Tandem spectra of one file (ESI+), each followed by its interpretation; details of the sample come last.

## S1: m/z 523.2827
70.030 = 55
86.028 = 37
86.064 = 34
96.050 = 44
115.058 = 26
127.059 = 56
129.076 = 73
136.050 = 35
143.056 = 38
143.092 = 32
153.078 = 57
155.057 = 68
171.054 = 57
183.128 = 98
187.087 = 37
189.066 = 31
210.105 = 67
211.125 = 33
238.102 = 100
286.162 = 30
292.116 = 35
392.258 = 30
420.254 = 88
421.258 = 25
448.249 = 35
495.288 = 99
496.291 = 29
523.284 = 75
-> Precursor loses C2H5NO2 to 448.249. Fragments with one fitting formula: 143.092 C5H11N4O+. Retention time: 2.2 min.

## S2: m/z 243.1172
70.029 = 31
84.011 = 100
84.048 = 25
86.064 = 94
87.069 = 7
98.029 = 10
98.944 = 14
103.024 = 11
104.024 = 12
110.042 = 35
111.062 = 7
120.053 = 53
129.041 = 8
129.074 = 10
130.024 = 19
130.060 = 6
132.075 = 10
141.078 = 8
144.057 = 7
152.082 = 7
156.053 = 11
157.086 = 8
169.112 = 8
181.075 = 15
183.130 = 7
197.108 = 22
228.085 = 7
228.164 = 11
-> No annotation. Retention time: 2.2 min.

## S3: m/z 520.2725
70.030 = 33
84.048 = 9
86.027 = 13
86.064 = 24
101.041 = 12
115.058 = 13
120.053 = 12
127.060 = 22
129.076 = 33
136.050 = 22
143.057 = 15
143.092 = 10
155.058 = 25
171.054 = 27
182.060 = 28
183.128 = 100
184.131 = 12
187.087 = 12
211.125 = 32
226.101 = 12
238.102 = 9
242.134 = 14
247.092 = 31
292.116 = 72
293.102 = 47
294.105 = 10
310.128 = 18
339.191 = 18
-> Fragments with one fitting formula: 143.092 C5H11N4O+. Retention time: 2.4 min.

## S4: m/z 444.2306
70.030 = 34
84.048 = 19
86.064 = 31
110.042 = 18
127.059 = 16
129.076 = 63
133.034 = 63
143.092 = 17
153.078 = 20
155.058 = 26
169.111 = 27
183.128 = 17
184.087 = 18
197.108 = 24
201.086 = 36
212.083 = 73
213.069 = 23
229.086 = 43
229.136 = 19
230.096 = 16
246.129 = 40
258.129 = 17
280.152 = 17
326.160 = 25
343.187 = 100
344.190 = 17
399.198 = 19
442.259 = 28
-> Fragments with one fitting formula: 143.092 C5H11N4O+. Retention time: 2.6 min.

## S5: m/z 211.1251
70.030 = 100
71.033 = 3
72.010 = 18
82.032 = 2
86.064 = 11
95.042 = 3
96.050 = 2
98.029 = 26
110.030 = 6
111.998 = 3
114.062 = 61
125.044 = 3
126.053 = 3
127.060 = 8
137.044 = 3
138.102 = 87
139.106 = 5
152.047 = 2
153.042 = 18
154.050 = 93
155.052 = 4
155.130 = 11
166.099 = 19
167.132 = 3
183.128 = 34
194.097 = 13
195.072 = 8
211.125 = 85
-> Precursor loses NH3 to 194.097. Retention time: 2.7 min.

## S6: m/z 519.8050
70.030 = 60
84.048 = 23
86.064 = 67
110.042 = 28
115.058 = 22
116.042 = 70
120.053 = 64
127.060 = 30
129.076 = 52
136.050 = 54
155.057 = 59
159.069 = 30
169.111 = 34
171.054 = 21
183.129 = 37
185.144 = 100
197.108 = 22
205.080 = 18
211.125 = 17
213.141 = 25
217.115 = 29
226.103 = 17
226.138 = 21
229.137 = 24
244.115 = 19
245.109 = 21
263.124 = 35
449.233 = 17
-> Fragments with one fitting formula: 136.050 C6H6N3O+. Retention time: 3.1 min.

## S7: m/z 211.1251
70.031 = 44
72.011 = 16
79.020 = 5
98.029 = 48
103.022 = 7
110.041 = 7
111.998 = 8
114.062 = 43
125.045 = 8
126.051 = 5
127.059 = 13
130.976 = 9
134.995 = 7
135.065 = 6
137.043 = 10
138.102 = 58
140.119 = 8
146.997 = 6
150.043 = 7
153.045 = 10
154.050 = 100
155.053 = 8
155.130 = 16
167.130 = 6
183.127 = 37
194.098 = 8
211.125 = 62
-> No annotation. Retention time: 3.9 min.

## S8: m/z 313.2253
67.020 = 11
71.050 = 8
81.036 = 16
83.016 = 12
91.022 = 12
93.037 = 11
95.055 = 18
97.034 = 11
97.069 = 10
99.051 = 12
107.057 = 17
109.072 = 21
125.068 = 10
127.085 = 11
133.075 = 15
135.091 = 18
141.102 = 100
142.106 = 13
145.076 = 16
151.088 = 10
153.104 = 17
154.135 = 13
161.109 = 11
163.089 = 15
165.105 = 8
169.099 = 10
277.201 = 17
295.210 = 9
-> Fragments with one fitting formula: 141.102 C7H13N2O+. Retention time: 4.1 min.

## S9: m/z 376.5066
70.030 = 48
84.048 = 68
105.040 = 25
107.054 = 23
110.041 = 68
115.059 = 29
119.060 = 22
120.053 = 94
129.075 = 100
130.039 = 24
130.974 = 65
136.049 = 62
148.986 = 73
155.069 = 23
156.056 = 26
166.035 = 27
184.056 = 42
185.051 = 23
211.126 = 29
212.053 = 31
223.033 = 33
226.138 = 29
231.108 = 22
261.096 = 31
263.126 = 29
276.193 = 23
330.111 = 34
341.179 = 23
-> Reads as inorganic or metal-containing ion. This scan alone may not settle the call. Retention time: 4.1 min.

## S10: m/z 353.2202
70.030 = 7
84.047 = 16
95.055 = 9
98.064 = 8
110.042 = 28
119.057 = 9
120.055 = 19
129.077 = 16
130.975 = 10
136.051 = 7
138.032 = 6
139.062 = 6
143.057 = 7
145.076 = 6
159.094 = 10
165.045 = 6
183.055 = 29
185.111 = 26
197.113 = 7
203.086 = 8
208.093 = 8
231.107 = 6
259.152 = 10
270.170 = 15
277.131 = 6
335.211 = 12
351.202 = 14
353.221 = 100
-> Fragments with one fitting formula: 145.076 C9H9N2+, 139.062 C5H7N4O+. Retention time: 4.1 min.

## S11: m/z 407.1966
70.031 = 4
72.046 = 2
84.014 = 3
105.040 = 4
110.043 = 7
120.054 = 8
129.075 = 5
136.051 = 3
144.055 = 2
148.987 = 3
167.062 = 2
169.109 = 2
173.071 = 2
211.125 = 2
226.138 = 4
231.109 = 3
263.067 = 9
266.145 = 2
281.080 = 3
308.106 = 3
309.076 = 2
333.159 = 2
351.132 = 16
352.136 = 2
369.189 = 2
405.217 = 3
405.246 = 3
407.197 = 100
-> Precursor loses C4H8 to 351.132. Fragments with one fitting formula: 144.055 C8H6N3+. Retention time: 4.1 min.

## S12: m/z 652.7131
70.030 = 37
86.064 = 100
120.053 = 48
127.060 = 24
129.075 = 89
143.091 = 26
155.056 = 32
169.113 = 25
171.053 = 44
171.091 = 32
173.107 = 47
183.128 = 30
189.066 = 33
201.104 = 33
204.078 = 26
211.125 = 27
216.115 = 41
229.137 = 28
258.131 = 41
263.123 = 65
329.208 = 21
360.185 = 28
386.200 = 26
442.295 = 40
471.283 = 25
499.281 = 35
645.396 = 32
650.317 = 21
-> Fragments with one fitting formula: 173.107 C11H13N2+, 171.091 C11H11N2+. Retention time: 4.2 min.

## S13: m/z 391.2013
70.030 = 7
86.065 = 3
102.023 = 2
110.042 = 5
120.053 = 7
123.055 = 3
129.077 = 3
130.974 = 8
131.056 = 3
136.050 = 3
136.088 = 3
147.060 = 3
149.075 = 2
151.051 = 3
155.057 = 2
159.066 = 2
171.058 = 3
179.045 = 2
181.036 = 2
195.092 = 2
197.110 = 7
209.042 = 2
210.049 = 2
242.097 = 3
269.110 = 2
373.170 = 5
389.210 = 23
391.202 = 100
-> Fragments with one fitting formula: 136.050 C6H6N3O+, 123.055 C6H7N2O+. Retention time: 4.3 min.

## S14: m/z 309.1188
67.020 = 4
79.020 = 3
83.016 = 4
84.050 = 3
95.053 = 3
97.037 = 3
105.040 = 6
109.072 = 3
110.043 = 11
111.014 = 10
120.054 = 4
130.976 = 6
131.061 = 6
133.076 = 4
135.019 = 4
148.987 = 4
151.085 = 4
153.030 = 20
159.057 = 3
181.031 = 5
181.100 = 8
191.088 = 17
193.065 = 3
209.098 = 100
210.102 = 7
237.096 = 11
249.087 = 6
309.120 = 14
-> Fragments with one fitting formula: 153.030 C6H5N2O3+, 131.061 C8H7N2+. Retention time: 4.3 min.

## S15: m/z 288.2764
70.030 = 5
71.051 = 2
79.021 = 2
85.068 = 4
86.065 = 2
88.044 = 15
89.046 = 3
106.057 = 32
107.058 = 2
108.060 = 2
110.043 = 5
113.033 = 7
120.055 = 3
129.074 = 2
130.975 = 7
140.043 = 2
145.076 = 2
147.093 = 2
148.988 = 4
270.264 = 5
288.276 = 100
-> Not annotated. Retention time: 4.4 min.

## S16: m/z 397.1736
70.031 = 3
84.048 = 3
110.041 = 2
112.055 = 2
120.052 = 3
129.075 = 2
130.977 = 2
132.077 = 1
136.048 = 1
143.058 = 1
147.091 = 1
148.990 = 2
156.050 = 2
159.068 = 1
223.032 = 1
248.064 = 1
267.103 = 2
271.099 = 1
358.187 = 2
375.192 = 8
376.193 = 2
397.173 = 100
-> Best ion formula, uncertain: C20H26N2NaO5+. This scan alone may not settle the call. Retention time: 4.6 min.

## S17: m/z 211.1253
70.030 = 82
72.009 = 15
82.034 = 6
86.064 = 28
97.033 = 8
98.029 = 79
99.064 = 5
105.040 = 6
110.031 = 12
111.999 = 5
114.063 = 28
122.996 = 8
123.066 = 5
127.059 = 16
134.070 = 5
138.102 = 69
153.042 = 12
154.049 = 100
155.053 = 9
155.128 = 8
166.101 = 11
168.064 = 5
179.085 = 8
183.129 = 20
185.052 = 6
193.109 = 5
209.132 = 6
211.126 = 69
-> Precursor loses CO to 183.129. Retention time: 4.7 min.

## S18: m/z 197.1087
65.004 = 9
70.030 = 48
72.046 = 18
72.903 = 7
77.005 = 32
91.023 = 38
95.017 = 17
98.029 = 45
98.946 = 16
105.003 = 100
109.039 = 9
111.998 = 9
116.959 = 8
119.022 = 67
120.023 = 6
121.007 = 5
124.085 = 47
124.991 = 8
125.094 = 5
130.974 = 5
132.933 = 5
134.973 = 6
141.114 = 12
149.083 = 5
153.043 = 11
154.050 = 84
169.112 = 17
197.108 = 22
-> Precursor loses CO to 169.112. Retention time: 4.8 min.

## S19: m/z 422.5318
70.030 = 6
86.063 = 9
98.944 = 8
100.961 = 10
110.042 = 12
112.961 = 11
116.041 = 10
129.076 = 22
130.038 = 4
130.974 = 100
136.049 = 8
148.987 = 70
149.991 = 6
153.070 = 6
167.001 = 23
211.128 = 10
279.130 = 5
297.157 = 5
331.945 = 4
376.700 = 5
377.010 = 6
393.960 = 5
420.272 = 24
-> Reads as inorganic or metal-containing ion. Retention time: 4.8 min.

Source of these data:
Organism or sample type: Staphylococcus sp.
Acquired on: impact HD
Sample metadata: setting: human skin isolate; extract: SPE HLB, 100% MeOH elution; medium: TSB; material: culture extract of skin isolate
Dataset: Human Skin Microbiome Isolates
